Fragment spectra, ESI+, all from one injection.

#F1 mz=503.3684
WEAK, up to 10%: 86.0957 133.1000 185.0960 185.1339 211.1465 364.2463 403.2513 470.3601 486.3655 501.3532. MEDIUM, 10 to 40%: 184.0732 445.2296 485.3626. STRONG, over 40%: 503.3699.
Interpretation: Low-mass fragments fit 133.1000 C10H13+, 86.0957 C5H12N+. Retention time: 203 s.

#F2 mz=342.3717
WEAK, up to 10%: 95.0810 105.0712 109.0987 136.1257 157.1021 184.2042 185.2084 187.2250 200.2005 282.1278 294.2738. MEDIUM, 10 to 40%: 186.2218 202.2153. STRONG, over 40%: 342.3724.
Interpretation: Ion formula probably C22H48NO+. This scan alone may not settle the call. Confidence 0.85. Retention time: 187 s.
Fragment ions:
  342.3724 C22H48NO+ precursor
  202.2153 C12H28NO+
  200.2005 C12H26NO+
  184.2042 C12H26N+

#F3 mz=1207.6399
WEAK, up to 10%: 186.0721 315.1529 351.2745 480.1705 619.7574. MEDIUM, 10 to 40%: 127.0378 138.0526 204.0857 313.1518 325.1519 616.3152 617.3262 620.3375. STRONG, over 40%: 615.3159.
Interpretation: The ion is C66H88N8NaO12+. This scan alone may not settle the call. Much of the strong signal is not assigned to this ion. Retention time: 170 s.

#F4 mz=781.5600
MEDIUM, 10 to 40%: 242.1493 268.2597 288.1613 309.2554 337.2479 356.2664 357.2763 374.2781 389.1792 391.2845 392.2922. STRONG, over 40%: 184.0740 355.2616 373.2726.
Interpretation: No annotation. Retention time: 181 s.

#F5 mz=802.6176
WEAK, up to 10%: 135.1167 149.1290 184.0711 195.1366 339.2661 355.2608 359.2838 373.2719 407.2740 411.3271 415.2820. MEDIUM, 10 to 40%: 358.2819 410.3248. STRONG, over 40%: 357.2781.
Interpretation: [2M+NH4]+ of C24H40O4; a weak lead is Deoxycholic acid, CC(CCC(=O)O)C1CCC2C3CCC4CC(O)CCC4(C)C3CC(O)C12C or something close to it. This ion alone may not settle the call. Confidence 0.51. Retention time: 190 s.
Fragment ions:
  415.2820 C26H39O4+
  410.3248 C24H44NO4+
  373.2719 C24H37O3+
  357.2781 C24H37O2+
  355.2608 C24H35O2+
  339.2661 C24H35O+
  135.1167 C10H15+

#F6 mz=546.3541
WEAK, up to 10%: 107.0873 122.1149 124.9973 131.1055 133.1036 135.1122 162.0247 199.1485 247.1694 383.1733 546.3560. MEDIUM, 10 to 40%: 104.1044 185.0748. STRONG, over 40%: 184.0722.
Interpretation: C28H53NO7P+; most likely C28H52NO7P as [M+H]+. No structure assigned. Likely class: Glycerophospholipids. Confidence 0.83. Retention time: 215 s.
Fragment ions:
  546.3560 C28H53NO7P+ precursor
  184.0722 C5H15NO4P+
  131.1055 C7H15O2+

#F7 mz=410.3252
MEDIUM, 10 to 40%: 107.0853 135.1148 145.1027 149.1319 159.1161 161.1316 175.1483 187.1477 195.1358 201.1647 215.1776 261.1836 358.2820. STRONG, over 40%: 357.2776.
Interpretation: [M+NH4]+ of C24H40O4; a weak lead is ChenoDeoxyCholic acid, CC(CCC(=O)O)C1CCC2C3C(O)CC4CC(O)CCC4(C)C3CCC12C or something close to it. Confidence 0.58. Retention time: 174 s.
Fragment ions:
  357.2776 C24H37O2+
  215.1776 C16H23+
  187.1477 C14H19+
  175.1483 C13H19+
  161.1316 C12H17+
  159.1161 C12H15+
  149.1319 C11H17+
  107.0853 C8H11+
Possible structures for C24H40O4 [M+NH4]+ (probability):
  Deoxycholic acid, CC(CCC(=O)O)C1CCC2C3CCC4CC(O)CCC4(C)C3CC(O)C12C: 12%
  Hyodeoxycholic acid, CC(CCC(=O)O)C1CCC2C3CC(O)C4CC(O)CCC4(C)C3CCC12C: 10%
  ChenoDeoxyCholic acid, CC(CCC(=O)O)C1CCC2C3C(O)CC4CC(O)CCC4(C)C3CCC12C: 3%
  not listed: 75%

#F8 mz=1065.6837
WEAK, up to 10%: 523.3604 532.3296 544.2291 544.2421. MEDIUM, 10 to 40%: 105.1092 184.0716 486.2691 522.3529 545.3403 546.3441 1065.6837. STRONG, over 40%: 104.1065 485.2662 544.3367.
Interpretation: The ion is C52H104N2NaO14P2+. Retention time: 230 s.

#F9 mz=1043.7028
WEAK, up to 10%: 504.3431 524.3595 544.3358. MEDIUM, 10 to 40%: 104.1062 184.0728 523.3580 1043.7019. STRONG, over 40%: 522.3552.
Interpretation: The ion is C52H105N2O14P2+. Much of the strong signal is not assigned to this ion. Retention time: 227 s.

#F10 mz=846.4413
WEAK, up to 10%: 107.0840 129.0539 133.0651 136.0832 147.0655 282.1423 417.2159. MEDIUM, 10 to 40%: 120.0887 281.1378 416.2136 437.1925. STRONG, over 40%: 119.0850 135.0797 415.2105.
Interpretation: Ion formula probably C48H64NO12+. This ion alone may not settle the call. Confidence 0.71. Retention time: 185 s.
Fragment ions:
  437.1925 C26H29O6+
  415.2105 C24H31O6+
  281.1378 C15H21O5+
  147.0655 C6H11O4+
  135.0797 C9H11O+
  129.0539 C6H9O3+
  119.0850 C9H11+

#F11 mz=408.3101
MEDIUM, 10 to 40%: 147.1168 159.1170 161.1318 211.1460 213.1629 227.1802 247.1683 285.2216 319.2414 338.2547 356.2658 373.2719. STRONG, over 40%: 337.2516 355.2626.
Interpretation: [M+NH4]+ of C24H38O4; a weak lead is 7alpha-hydroxy-3-oxo-5beta-cholan-24-oate, CC(CCC(=O)O)C1CCC2C3C(O)CC4CC(=O)CCC4(C)C3CCC12C or something close to it. Likely class: Steroids and steroid derivatives. Confidence 0.67. Retention time: 197 s.
Fragment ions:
  373.2719 C24H37O3+
  355.2626 C24H35O2+
  337.2516 C24H33O+
  319.2414 C24H31+
  247.1683 C16H23O2+
  213.1629 C16H21+
  161.1318 C12H17+
  159.1170 C12H15+
  147.1168 C11H15+
Possible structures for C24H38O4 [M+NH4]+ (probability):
  7alpha-hydroxy-3-oxo-5beta-cholan-24-oate, CC(CCC(=O)O)C1CCC2C3C(O)CC4CC(=O)CCC4(C)C3CCC12C: 40%
  12alpha-hydroxy-3-oxo-5beta-cholan-24-oate, CC(CCC(=O)O)C1CCC2C3CCC4CC(=O)CCC4(C)C3CC(O)C12C: 24%
  3beta-Hydroxy-11-oxo-5beta-cholan-24-oic Acid, CC(CCC(=O)O)C1CCC2C3CCC4CC(O)CCC4(C)C3C(=O)CC12C: 6%
  CC(CCC(=O)O)C1CCC2C3CC(=O)C4CC(O)CCC4(C)C3CCC12C: 5%
  not listed: 25%

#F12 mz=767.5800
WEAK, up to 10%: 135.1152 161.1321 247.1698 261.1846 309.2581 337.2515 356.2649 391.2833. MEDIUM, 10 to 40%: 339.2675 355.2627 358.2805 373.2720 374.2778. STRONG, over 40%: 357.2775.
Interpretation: [M+H]+ of C48H78O7; a weak lead is CC(CCC(=O)OC1CCC2(C)C(C1)CC(O)C1C2CCC2(C)C(C(C)CCC(=O)O)CCC12)C1CCC2C3C(O)CC4CC(O)CCC4(C)C3CCC12C or something close to it. Confidence 0.52. Retention time: 177 s.
Fragment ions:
  391.2833 C24H39O4+
  373.2720 C24H37O3+
  357.2775 C24H37O2+
  355.2627 C24H35O2+
  339.2675 C24H35O+
  337.2515 C24H33O+
  261.1846 C17H25O2+
  161.1321 C12H17+
Possible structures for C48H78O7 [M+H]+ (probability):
  CC(CCC(=O)OC1CCC2(C)C(CCC3C2CC(O)C2(C)C(C(C)CCC(=O)O)CCC32)C1)C1CCC2C3CCC4CC(O)CCC4(C)C3CC(O)C12C: 10%
  CC(CCC(=O)OC1CCC2(C)C(C1)CC(O)C1C2CCC2(C)C(C(C)CCC(=O)O)CCC12)C1CCC2C3C(O)CC4CC(O)CCC4(C)C3CCC12C: 10%
  CC(CCC(=O)O)C1CCC2C3C(O)CC4CC(OC(=O)CCC(C)C5CCC6C7CCC8CC(O)CCC8(C)C7CC(O)C56C)CCC4(C)C3CCC12C: 4%
  CC(CCC(=O)OC1CCC2(C)C(CCC3C2CC(O)C2(C)C(C(C)CCC(=O)O)CCC32)C1)C1CCC2C3C(O)CC4CC(O)CCC4(C)C3CCC12C: 3%
  not listed: 73%

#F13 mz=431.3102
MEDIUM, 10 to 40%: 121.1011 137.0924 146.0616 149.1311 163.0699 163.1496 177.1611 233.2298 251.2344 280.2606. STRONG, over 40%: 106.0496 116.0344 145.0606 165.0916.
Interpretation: Ion formula probably C22H43N2O6+. This scan alone may not settle the call. Confidence 0.82. Retention time: 222 s.
Fragment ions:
  163.0699 C5H11N2O4+
  149.1311 C11H17+
  145.0606 C5H9N2O3+
  137.0924 C4H13N2O3+
  121.1011 C9H13+
  116.0344 C4H6NO3+
  106.0496 C3H8NO3+

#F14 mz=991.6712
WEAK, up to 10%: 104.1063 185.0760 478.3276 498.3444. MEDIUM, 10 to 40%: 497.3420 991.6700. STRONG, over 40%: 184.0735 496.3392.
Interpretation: The ion is C48H101N2O14P2+. Retention time: 212 s.

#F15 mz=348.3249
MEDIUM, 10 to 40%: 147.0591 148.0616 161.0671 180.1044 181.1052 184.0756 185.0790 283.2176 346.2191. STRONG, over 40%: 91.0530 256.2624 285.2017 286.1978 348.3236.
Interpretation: Ion formula probably C23H42NO+. Much of the strong signal is not assigned to this ion. Retention time: 165 s.

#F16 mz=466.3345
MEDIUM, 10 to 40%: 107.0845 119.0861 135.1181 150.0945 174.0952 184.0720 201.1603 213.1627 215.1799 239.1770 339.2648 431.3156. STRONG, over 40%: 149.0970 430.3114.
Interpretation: Ion formula probably C27H48NO3S+. Retention time: 204 s.

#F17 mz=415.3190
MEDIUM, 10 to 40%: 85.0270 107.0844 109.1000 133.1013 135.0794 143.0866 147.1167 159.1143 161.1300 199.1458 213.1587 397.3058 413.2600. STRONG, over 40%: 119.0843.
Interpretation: Ion formula probably C27H43O3+. Retention time: 182 s.

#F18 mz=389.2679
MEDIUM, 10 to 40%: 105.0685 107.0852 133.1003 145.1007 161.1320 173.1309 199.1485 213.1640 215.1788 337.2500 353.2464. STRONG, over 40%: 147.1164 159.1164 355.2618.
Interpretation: The ion is C24H37O4+. Confidence 1.00. Retention time: 171 s.
Fragment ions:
  353.2464 C24H33O2+
  215.1788 C16H23+
  173.1309 C13H17+
  161.1320 C12H17+
  159.1164 C12H15+
  147.1164 C11H15+
  145.1007 C11H13+
  133.1003 C10H13+
  107.0852 C8H11+
  105.0685 C8H9+

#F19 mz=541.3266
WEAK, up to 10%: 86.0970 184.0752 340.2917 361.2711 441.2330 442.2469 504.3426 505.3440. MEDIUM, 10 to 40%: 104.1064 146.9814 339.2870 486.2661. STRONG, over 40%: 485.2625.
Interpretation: Mass differences fit C4H8 to 485.2625. Low-mass fragments fit 104.1064 C5H14NO+. Possible markers: 104.1064 (choline). Retention time: 228 s.

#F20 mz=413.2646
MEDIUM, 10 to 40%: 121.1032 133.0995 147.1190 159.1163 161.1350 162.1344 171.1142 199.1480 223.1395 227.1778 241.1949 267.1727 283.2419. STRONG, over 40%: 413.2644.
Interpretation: The ion is C24H38NaO4+. This scan alone may not settle the call. Retention time: 172 s.

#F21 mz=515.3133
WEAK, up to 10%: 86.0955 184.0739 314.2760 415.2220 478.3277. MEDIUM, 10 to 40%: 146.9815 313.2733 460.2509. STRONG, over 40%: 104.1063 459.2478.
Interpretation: Mass differences fit C4H8 to 459.2478. Low-mass fragments fit 104.1063 C5H14NO+. Possible markers: 104.1063 (choline). Retention time: 219 s.

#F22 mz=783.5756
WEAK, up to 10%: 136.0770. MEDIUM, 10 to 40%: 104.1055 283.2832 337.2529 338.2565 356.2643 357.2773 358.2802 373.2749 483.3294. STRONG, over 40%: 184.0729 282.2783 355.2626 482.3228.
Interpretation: Unknown. Retention time: 198 s.

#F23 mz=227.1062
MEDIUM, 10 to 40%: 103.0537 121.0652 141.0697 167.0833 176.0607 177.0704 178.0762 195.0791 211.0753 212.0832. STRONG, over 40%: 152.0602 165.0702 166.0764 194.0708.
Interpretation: The ion is C15H15O2+. Confidence 1.00. Retention time: 185 s.
Fragment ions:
  212.0832 C14H12O2+•
  211.0753 C14H11O2+
  195.0791 C14H11O+
  194.0708 C14H10O+•
  178.0762 C14H10+•
  176.0607 C14H8+•
  166.0764 C13H10+•
  141.0697 C11H9+
  121.0652 C8H9O+
  103.0537 C8H7+

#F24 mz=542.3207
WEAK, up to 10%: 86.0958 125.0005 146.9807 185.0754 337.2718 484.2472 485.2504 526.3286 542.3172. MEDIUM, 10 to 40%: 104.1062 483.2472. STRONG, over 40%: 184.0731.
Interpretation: Ion formula probably C26H50NNaO7P+. Confidence 0.87. Retention time: 204 s.
Fragment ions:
  542.3172 C26H50NNaO7P+ precursor
  483.2472 C23H41NaO7P+
  337.2718 C21H37O3+
  146.9807 C2H5NaO4P+
  104.1062 C5H14NO+
  86.0958 C5H12N+

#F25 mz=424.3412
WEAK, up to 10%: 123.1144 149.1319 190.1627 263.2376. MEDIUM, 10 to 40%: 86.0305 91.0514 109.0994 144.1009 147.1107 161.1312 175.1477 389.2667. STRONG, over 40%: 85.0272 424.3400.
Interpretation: Ion formula probably C25H46NO4+. Retention time: 228 s.

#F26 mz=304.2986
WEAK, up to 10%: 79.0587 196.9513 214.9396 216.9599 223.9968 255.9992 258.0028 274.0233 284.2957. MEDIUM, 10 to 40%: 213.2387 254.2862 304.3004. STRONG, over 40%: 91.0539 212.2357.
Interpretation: Ion formula probably C21H38N+. Confidence 0.89. Retention time: 213 s.
Fragment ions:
  304.3004 C21H38N+ precursor
  212.2357 C14H30N+
  91.0539 C7H7+

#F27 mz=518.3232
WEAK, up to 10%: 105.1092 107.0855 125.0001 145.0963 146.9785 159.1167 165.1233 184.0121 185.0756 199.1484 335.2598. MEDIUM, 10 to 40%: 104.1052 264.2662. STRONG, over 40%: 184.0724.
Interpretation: A weak lead: LPC 18:3, C26H48NO7P, [M+H]+. Confidence 0.66. Retention time: 190 s.
Fragment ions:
  264.2662 C18H34N+
  184.0724 C5H15NO4P+
  125.0001 C2H6O4P+

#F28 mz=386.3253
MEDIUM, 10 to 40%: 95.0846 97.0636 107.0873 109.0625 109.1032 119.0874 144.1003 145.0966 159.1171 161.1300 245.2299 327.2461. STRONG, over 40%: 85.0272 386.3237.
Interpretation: Ion formula probably C22H44NO4+. Retention time: 223 s.

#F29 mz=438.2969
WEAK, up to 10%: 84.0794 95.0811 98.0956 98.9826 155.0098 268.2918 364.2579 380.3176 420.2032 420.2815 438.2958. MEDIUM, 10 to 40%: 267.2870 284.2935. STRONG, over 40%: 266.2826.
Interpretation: A weak lead: LPE O-16:1, C21H44NO6P, [M+H]+. This scan alone may not settle the call. Confidence 0.55. Retention time: 226 s.
Fragment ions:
  438.2958 C21H45NO6P+ precursor
  364.2579 C18H39NO4P+
  284.2935 C18H38NO+
  266.2826 C18H36N+
  155.0098 C3H8O5P+
  98.0956 C6H12N+

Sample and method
Source: Mus musculus
Acquired on: impact
Material: feces
Genotype: ApoE knockout
Study: ApoE-Knockout Mice Hypoxia Antibiotics
Repository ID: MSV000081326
